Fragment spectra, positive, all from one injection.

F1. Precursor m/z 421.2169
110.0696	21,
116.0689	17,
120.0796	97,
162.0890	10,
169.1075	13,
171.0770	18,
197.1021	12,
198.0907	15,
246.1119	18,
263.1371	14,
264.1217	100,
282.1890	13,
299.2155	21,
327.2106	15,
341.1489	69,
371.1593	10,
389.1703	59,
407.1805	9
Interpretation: Ion formula probably C17H30N6NaO5+. Another ion of the same compound would help confirm this. RT 2.1 min.
Annotated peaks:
  341.1489 C11H22N6NaO5+
  263.1371 C14H19N2O3+
  246.1119 C14H16NO3+
  198.0907 C13H12NO+
  171.0770 C10H12NaO+
  169.1075 C7H13N4O+
  120.0796 C8H10N+
  116.0689 C5H10NO2+
  110.0696 C5H8N3+

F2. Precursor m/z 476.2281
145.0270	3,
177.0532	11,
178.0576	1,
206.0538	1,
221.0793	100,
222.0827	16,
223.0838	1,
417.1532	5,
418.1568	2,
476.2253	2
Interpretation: Ion formula probably C25H34NO8+. RT 2.9 min.
Annotated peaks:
  476.2253 C25H34NO8+ precursor
  417.1532 C22H25O8+
  221.0793 C12H13O4+
  177.0532 C10H9O3+

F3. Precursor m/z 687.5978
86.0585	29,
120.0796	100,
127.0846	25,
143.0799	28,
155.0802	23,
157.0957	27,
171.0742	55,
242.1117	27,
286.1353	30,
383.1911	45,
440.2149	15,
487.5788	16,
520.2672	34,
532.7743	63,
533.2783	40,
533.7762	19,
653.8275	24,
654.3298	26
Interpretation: Low-mass fragments fit 86.0585 C4H8NO+. RT 3.4 min.

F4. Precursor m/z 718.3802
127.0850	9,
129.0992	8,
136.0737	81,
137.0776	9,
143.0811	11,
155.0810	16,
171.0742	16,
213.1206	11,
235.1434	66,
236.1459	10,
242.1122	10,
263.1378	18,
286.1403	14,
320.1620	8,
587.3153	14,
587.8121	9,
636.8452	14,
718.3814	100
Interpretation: Not annotated. RT 3.4 min.

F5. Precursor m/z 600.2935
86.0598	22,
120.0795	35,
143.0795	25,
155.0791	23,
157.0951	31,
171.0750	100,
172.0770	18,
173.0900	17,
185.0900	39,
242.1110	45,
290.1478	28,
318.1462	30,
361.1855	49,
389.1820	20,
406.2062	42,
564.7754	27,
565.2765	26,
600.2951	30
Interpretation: Low-mass fragments fit 86.0598 C4H8NO+. RT 1.7 min.

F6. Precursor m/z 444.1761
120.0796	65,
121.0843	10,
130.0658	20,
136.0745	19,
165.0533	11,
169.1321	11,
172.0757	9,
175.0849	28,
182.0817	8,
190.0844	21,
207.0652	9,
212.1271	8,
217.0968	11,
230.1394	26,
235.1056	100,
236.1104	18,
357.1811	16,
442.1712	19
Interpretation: [M+H]+ of C22H25N3O7; a weak lead is Asp-Phe-Tyr, NC(CC(=O)O)C(=O)NC(Cc1ccccc1)C(=O)NC(Cc1ccc(O)cc1)C(=O)O or something close to it. Likely class: Polypeptides. RT 3.0 min.
Chance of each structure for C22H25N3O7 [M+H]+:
  Asp-Phe-Tyr, NC(CC(=O)O)C(=O)NC(Cc1ccccc1)C(=O)NC(Cc1ccc(O)cc1)C(=O)O: 0.62
  Phe-Asp-Tyr, NC(Cc1ccccc1)C(=O)NC(CC(=O)O)C(=O)NC(Cc1ccc(O)cc1)C(=O)O: 0.04
  none of these: 0.34
Annotated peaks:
  357.1811 C20H25N2O4+
  235.1056 C12H15N2O3+
  217.0968 C12H13N2O2+
  212.1271 C11H18NO3+
  190.0844 C11H12NO2+
  175.0849 C10H11N2O+
  172.0757 C11H10NO+
  169.1321 C9H17N2O+
  165.0533 C9H9O3+
  136.0745 C8H10NO+
  120.0796 C8H10N+

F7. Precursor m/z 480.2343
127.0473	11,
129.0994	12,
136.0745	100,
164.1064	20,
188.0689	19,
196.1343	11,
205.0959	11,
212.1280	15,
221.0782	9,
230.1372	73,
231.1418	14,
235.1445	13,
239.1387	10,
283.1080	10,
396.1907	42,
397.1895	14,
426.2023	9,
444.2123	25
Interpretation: Ion C23H34N3O8+, likely [M+H]+ of C23H33N3O8; structure open. This scan alone may not settle the call. RT 3.3 min.
Annotated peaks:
  444.2123 C23H30N3O6+
  426.2023 C23H28N3O5+
  397.1895 C19H29N2O7+
  396.1907 C22H26N3O4+
  235.1445 C18H19+
  230.1372 C11H20NO4+
  221.0782 C12H13O4+
  205.0959 C11H13N2O2+
  188.0689 C11H10NO2+
  164.1064 C10H14NO+
  136.0745 C8H10NO+
  129.0994 C6H13N2O+

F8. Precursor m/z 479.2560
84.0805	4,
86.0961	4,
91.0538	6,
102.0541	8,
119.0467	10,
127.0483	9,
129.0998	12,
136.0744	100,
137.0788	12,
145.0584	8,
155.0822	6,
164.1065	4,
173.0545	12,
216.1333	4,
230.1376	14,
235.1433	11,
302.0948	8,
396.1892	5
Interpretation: Low-mass fragments fit 145.0584 C5H9N2O3+, 102.0541 C4H8NO2+, 91.0538 C7H7+. RT 3.3 min.

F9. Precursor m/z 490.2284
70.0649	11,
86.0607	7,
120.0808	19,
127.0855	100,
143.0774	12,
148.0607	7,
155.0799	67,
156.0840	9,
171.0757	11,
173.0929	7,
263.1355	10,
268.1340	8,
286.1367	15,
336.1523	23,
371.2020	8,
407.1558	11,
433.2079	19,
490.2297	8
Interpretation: Ion formula probably C23H32N5O7+. The call may need more than this one scan. RT 1.8 min.
Annotated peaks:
  490.2297 C23H32N5O7+ precursor
  433.2079 C21H29N4O6+
  336.1523 C16H22N3O5+
  286.1367 C12H20N3O5+
  268.1340 C10H22NO7+
  263.1355 C14H19N2O3+
  171.0757 C7H11N2O3+
  155.0799 C7H11N2O2+
  127.0855 C6H11N2O+
  120.0808 C8H10N+
  86.0607 C4H8NO+
  70.0649 C4H8N+

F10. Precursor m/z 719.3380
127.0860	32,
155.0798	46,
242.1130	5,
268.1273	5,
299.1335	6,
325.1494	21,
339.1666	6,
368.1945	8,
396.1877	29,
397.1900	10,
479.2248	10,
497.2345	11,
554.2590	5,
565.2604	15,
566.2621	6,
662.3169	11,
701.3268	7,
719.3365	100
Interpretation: Ranked ion formulas (unconfirmed): C36H51N2O13+ (score 0.21, explains 100%). Neutral losses: H2O to 701.3268. RT 2.1 min.

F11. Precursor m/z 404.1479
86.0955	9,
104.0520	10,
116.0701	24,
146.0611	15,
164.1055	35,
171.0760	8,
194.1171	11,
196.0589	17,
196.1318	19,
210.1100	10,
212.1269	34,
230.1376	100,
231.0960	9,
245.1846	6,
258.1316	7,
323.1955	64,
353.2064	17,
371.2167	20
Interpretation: Low-mass fragments fit 116.0701 C5H10NO2+, 86.0955 C5H12N+. RT 1.9 min.

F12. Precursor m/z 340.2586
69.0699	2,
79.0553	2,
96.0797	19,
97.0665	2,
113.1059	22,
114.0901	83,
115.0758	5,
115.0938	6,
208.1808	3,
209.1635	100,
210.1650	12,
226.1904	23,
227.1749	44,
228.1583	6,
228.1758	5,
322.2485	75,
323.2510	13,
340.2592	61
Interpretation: [M+H]+ of C18H33N3O3; a weak lead is O=C1CCCCCNC(=O)CCCCCNC(=O)CCCCCN1 or something close to it. Likely class: Lactams. RT 2.5 min.
Chance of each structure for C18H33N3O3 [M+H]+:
  O=C1CCCCCNC(=O)CCCCCNC(=O)CCCCCN1: 0.44
  none of these: 0.56
Annotated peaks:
  340.2592 C18H34N3O3+ precursor
  322.2485 C18H32N3O2+
  228.1583 C12H22NO3+
  227.1749 C12H23N2O2+
  226.1904 C12H24N3O+
  209.1635 C12H21N2O+
  115.0758 C6H11O2+
  114.0901 C6H12NO+
  113.1059 C6H13N2+
  96.0797 C6H10N+

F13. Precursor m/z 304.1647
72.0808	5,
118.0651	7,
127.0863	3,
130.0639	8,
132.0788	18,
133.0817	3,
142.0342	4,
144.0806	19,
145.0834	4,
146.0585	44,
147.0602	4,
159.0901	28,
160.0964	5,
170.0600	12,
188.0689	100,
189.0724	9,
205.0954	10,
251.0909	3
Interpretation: [M+H]+ of C16H21N3O3; a weak lead is Val-trp, CC(C)C(N)C(=O)NC(Cc1c[nH]c2ccccc12)C(=O)O or something close to it. RT 2.2 min.
Chance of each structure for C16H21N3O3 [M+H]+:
  Val-trp, CC(C)C(N)C(=O)NC(Cc1c[nH]c2ccccc12)C(=O)O: 0.62
  2-(2-aminopentanoylamino)-3-(1H-indol-3-yl)propanoic acid, CCCC(N)C(=O)NC(Cc1c[nH]c2ccccc12)C(=O)O: 0.07
  tryptophylvaline, CC(C)C(NC(=O)C(N)Cc1c[nH]c2ccccc12)C(=O)O: 0.04
  none of these: 0.27
Annotated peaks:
  205.0954 C11H13N2O2+
  188.0689 C11H10NO2+
  170.0600 C11H8NO+
  160.0964 C7H14NO3+
  159.0901 C10H11N2+
  146.0585 C9H8NO+
  144.0806 C10H10N+
  132.0788 C9H10N+
  130.0639 C9H8N+
  118.0651 C8H8N+
  72.0808 C4H10N+

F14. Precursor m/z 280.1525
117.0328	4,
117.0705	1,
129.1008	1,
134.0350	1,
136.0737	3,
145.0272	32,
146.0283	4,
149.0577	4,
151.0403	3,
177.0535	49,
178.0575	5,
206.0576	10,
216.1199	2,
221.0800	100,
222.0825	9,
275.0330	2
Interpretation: Likely Feruloylcholine, COc1cc(C=CC(=O)OCC[N+](C)(C)C)ccc1O (C15H22NO4, [M]+). Likely class: Cinnamic acids and derivatives. RT 1.9 min.
Chance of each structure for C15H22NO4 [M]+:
  Feruloylcholine, COc1cc(C=CC(=O)OCC[N+](C)(C)C)ccc1O: 0.77
  COc1ccc(C=CC(=O)OCC[N+](C)(C)C)cc1O: 0.05
  none of these: 0.18
Annotated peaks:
  221.0800 C12H13O4+ (*CCOC(=O)C=Cc1ccc(O)c(OC)c1)
  177.0535 C10H9O3+ feruloyl acylium
  149.0577 C9H9O2+ (*C=Cc1ccc(O)c(OC)c1)
  145.0272 C9H5O2+
  117.0328 C8H5O+

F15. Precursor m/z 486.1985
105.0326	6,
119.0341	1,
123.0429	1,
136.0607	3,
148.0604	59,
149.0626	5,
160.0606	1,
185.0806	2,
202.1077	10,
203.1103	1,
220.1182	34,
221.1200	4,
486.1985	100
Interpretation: Ion formula probably C23H28N5O7+. RT 2.6 min.
Annotated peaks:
  486.1985 C23H28N5O7+ precursor
  220.1182 C10H14N5O+
  202.1077 C10H12N5+
  105.0326 C7H5O+

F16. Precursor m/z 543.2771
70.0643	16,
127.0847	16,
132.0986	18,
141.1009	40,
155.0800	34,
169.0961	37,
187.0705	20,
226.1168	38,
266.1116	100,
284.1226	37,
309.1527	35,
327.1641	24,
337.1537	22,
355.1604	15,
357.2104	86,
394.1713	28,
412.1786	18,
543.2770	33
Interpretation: Ion C23H39N6O9+, likely [M+H]+ of C23H38N6O9; structure open. This scan alone may not settle the call. RT 2.3 min.
Annotated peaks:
  543.2770 C23H39N6O9+ precursor
  337.1537 C20H21N2O3+
  266.1116 C12H16N3O4+
  226.1168 C10H16N3O3+
  169.0961 C8H13N2O2+
  155.0800 C7H11N2O2+
  141.1009 C7H13N2O+
  127.0847 C6H11N2O+
  70.0643 C4H8N+

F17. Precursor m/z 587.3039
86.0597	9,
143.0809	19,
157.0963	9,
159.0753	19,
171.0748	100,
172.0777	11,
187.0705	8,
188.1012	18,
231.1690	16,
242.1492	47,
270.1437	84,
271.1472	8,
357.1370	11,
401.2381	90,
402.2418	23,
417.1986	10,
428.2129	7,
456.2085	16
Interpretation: Ranked ion formulas (unconfirmed): C34H43N4O3S+ (score 0.10, explains 100%). Low-mass fragments fit 86.0597 C4H8NO+. RT 2.1 min.

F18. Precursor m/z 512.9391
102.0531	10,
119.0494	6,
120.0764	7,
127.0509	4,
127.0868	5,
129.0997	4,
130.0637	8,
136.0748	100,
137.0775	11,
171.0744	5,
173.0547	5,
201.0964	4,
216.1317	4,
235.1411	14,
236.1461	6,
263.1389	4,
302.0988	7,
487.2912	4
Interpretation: Low-mass fragments fit 127.0868 C6H11N2O+, 102.0531 C4H8NO2+. RT 2.5 min.

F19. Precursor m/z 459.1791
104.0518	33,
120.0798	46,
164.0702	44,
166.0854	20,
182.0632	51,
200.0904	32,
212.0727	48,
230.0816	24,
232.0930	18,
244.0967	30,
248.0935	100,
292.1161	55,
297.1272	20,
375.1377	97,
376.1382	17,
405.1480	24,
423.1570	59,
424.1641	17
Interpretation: Ranked ion formulas (unconfirmed): C20H31N2O8S+ (score 0.21, explains 100%). Neutral losses: 2 H2O to 423.1570, 3 H2O to 405.1480, C6H10O5 to 297.1272. Low-mass fragments fit 120.0798 C8H10N+. Possible markers: 120.0798 (phenylalanine immonium). RT 2.1 min.

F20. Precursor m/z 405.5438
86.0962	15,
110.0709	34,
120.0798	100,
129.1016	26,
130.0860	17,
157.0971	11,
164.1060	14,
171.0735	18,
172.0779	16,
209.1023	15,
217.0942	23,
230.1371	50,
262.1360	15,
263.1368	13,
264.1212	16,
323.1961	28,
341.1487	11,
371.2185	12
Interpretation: Low-mass fragments fit 120.0798 C8H10N+, 86.0962 C5H12N+. Possible markers: 120.0798 (phenylalanine immonium). RT 2.2 min.

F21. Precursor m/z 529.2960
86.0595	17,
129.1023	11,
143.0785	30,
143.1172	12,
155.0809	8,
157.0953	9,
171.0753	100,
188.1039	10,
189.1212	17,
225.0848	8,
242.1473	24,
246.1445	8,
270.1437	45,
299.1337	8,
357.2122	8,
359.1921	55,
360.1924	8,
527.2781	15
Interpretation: Low-mass fragments fit 129.1023 C6H13N2O+, 86.0595 C4H8NO+. RT 2.3 min.

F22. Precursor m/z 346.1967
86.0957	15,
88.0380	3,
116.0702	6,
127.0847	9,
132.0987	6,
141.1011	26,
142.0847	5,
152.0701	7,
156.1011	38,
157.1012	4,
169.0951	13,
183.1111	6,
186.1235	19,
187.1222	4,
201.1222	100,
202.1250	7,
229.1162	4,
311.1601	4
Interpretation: Ion C15H28N3O6+, likely [M+H]+ of C15H27N3O6; structure open. RT 1.8 min.
Chance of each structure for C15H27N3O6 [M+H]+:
  Asp-Ile-Val, CCC(C)C(NC(=O)C(N)CC(=O)O)C(=O)NC(C(=O)O)C(C)C: 0.15
  Asp-Leu-Val, CC(C)CC(NC(=O)C(N)CC(=O)O)C(=O)NC(C(=O)O)C(C)C: 0.12
  none of these: 0.73
Annotated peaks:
  201.1222 C9H17N2O3+
  183.1111 C9H15N2O2+
  169.0951 C8H13N2O2+
  157.1012 C12H13+
  156.1011 C8H14NO2+
  152.0701 C8H10NO2+
  142.0847 C7H12NO2+
  141.1011 C7H13N2O+
  127.0847 C6H11N2O+
  116.0702 C5H10NO2+
  86.0957 C5H12N+

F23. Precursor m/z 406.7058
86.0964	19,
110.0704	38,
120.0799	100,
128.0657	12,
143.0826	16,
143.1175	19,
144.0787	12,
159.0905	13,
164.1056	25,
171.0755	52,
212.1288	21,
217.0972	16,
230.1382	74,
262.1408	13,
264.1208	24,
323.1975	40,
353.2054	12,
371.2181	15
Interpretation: Low-mass fragments fit 120.0799 C8H10N+, 86.0964 C5H12N+. Possible markers: 120.0799 (phenylalanine immonium), 86.0964 (leucine or isoleucine immonium). RT 2.1 min.

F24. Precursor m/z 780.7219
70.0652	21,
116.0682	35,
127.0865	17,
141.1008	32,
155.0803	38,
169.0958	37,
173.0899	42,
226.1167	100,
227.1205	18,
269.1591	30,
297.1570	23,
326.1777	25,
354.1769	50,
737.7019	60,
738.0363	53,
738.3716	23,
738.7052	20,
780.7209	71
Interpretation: Low-mass fragments fit 116.0682 C5H10NO2+, 70.0652 C4H8N+. Possible markers: 70.0652 (proline immonium). RT 1.8 min.

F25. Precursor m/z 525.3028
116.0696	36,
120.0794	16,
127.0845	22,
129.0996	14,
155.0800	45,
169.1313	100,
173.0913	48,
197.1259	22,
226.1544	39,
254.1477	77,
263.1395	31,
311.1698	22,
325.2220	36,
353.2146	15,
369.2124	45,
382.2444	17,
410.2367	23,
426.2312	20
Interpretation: Low-mass fragments fit 116.0696 C5H10NO2+. RT 1.8 min.

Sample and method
Source given for the study: food metagenome
Instrument: maXis
Sample: extract: ethanol-water; method: C18 reverse phase, positive ESI, maXis Impact HD; material: food
Project: GFOP - Food - Plate1-26;28
MassIVE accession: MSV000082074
